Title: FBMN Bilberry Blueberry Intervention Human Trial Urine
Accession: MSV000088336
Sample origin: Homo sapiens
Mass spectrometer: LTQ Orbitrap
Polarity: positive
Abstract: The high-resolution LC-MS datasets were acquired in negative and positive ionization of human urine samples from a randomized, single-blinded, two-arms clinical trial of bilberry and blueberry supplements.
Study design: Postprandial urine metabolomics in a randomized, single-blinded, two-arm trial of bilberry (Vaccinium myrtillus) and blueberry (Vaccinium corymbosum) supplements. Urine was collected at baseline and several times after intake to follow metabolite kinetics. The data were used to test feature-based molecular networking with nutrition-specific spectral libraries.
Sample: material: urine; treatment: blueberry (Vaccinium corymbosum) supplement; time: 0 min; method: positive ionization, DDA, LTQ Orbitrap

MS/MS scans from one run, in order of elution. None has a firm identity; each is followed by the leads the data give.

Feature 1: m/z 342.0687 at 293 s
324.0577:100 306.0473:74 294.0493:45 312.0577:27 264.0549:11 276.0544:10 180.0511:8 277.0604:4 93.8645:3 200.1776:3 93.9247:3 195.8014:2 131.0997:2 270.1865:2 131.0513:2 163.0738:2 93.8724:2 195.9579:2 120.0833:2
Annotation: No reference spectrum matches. Candidate ion formulas, none certain: C15H15F2NO4P+ 0.32. Neutral losses: H2O to 324.0577, CH2O to 312.0577, 2 H2O to 306.0473.

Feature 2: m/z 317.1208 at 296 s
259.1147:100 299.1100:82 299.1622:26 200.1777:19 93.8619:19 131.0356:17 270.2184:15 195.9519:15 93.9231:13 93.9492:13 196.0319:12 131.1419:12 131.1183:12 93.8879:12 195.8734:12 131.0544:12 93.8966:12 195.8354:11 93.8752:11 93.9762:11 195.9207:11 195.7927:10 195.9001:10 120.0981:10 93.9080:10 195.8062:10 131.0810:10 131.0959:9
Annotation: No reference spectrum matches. Candidate ion formulas, none certain: C12H22NaO8+ 0.12. Neutral losses: H2O to 299.1100.

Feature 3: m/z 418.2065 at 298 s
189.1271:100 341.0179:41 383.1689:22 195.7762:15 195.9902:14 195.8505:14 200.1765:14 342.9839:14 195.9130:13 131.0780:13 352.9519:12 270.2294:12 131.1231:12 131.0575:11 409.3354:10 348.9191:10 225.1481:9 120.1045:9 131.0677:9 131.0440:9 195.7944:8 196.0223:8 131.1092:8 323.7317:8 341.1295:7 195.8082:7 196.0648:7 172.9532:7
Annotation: Best ion formula, uncertain: C19H32NO9+. Much of the strong signal is not assigned to this ion.

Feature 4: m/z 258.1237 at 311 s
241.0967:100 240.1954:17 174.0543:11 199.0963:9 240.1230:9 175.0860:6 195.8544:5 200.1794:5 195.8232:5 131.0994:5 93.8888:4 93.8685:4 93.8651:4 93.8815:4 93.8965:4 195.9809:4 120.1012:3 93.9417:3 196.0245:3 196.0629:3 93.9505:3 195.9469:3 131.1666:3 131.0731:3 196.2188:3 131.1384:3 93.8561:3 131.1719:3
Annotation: Likely formula C14H15N3O2 ([M+H]+, ion C14H16N3O2+). Estimated probability 0.83.
Annotated peaks: 174.0543 = C10H8NO2+ | 175.0860 = C10H11N2O+ | 241.0967 = C14H13N2O2+

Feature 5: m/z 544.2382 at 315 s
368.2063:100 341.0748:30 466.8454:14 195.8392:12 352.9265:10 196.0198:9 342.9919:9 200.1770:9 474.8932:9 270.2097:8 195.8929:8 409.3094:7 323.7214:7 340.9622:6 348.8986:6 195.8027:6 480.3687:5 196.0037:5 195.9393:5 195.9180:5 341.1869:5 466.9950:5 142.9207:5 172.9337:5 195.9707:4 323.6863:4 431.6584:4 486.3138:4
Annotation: Best ion formula, uncertain: C25H38NO12+. Estimated probability 0.57.
Annotated peaks: 368.2063 = C19H30NO6+

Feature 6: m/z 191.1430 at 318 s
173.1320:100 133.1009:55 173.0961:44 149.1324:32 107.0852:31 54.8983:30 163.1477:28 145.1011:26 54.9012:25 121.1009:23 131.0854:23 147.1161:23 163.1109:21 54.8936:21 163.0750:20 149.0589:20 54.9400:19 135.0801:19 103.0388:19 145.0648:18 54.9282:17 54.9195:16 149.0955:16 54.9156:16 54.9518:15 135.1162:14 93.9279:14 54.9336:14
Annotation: Ion formula C13H19O+; adduct and structure open. Much of the strong signal is not assigned to this ion.

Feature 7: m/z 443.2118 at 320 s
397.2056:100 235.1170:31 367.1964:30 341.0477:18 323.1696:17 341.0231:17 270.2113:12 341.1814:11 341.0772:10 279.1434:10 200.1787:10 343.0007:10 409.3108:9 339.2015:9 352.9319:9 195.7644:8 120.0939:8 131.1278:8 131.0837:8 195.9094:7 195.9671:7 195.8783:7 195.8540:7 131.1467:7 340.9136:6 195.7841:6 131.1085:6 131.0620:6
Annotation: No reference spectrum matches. Candidate ion formulas, none certain: C18H35O12+ 0.67. The first would be C18H34O12 as [M+H]+. If C18H35O12+: fragment formulas: 397.2056 C17H33O10+, 367.1964 C16H31O9+, 339.2015 C15H31O8+, 323.1696 C14H27O8+, 279.1434 C12H23O7+, 235.1170 C10H19O6+. Neutral losses: CH2O2 to 397.2056.

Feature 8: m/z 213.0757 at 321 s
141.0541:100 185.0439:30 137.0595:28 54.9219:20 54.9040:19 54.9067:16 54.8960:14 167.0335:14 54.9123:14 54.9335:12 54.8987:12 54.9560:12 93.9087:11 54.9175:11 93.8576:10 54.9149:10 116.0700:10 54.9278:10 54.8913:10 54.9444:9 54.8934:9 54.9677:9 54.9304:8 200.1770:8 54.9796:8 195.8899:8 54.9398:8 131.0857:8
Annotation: Likely formula C10H12O5 ([M+H]+, ion C10H13O5+). Much of the strong signal is not assigned to this ion.

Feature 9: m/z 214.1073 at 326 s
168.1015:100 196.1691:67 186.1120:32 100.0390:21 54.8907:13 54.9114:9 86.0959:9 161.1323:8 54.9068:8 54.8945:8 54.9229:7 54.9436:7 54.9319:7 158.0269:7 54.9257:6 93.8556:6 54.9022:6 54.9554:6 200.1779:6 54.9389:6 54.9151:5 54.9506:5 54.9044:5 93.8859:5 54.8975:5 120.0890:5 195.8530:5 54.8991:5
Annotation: Likely formula C10H15NO4 ([M+H]+, ion C10H16NO4+). Likely class: Carboxylic acids and derivatives. Estimated probability 0.84.
Annotated peaks: 86.0959 = C5H12N+ | 100.0390 = C4H6NO2+ | 168.1015 = C9H14NO2+ | 186.1120 = C9H16NO3+
Possible structures for C10H15NO4 [M+H]+ (probability): 0.19 kainic acid, C=C(C)C1CNC(C(=O)O)C1CC(=O)O | 0.81 other

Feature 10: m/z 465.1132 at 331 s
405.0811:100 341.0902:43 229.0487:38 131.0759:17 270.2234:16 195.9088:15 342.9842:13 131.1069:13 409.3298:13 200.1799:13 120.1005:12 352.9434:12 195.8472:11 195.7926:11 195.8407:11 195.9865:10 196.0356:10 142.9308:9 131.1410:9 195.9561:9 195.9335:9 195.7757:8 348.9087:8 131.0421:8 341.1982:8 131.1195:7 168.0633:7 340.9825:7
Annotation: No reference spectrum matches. No confident formula.

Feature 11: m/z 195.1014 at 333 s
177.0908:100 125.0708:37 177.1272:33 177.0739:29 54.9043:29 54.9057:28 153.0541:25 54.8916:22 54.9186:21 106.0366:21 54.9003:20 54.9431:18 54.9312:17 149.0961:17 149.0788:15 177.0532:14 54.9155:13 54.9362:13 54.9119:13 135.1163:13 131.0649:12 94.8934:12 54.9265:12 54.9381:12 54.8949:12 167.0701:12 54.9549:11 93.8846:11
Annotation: Ion formula C11H15O3+; adduct and structure open. Much of the strong signal is not assigned to this ion.

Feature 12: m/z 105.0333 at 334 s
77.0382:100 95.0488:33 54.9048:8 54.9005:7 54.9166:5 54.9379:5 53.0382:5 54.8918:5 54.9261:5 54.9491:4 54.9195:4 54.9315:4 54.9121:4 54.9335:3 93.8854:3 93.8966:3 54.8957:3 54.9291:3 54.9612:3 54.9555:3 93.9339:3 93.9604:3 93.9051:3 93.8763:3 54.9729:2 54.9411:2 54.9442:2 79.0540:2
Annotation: Best ion formula, uncertain: C7H5O+. Estimated probability 0.51.
Annotated peaks: 77.0382 = C6H5+

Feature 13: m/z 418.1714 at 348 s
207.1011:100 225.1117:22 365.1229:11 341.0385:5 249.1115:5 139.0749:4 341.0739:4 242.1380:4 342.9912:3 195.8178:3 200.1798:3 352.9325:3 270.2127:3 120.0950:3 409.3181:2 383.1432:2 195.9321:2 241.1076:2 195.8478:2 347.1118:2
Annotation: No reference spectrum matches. Candidate ion formulas, none certain: C18H28NO10+ 0.12.

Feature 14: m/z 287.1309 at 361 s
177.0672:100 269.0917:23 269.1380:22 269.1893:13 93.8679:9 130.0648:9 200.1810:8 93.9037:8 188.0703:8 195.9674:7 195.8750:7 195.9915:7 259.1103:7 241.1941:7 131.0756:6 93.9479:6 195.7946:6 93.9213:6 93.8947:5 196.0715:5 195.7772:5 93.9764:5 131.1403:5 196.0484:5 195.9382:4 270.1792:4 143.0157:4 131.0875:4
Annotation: Best ion formula, uncertain: C14H23O4S+. Another ion of the same compound would help confirm this. Much of the strong signal is not assigned to this ion.

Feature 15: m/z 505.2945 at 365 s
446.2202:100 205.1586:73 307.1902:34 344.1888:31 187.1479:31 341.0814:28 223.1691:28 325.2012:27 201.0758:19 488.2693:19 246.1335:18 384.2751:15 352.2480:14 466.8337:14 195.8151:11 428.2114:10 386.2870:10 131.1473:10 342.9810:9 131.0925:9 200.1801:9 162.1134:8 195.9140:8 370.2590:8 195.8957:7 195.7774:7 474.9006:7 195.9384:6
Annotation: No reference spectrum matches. No confident formula. Neutral losses: C3H9N to 446.2202.
